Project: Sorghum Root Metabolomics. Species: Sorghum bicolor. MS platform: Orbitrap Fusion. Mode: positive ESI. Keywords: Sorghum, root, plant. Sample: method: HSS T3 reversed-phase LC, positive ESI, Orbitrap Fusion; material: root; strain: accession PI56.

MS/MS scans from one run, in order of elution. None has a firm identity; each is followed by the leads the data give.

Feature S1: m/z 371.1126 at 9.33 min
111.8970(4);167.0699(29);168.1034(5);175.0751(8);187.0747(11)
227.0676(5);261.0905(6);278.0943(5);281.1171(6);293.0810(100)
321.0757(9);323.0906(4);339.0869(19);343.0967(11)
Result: Likely formula C20H18O7 ([M+H]+, ion C20H19O7+).
Annotated peaks: m/z 323.0906 C19H15O5+ loss of CH4O2; m/z 321.0757 C19H13O5+ loss of CH6O2; m/z 293.0810 C18H13O4+ loss of C2H6O3; m/z 281.1171 C18H17O3+ loss of C2H2O4; m/z 261.0905 C18H13O2+; m/z 187.0747 C12H11O2+; m/z 175.0751 C11H11O2+; m/z 167.0699 C9H11O3+

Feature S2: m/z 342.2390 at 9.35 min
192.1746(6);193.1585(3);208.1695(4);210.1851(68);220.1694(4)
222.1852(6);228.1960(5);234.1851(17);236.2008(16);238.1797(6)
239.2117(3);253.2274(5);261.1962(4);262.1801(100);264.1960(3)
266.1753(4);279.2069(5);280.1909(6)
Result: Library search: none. Ranked ion formulas (unconfirmed): C17H32N3O4+ (79% of fragment height). Top candidate: [M+H]+ of C17H31N3O4. Under C17H32N3O4+: assigned ions: 280.1909 C16H26NO3+, 262.1801 C16H24NO2+, 253.2274 C15H29N2O+, 238.1797 C14H24NO2+, 236.2008 C15H26NO+, 234.1851 C15H24NO+, 228.1960 C13H26NO2+, 222.1852 C14H24NO+, 210.1851 C13H24NO+, 208.1695 C13H22NO+, 192.1746 C13H22N+.

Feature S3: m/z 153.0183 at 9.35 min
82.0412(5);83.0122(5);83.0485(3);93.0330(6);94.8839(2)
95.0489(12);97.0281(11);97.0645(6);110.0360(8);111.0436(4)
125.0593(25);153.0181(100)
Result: Ion formula probably C7H5O4+. May be an in-source fragment.
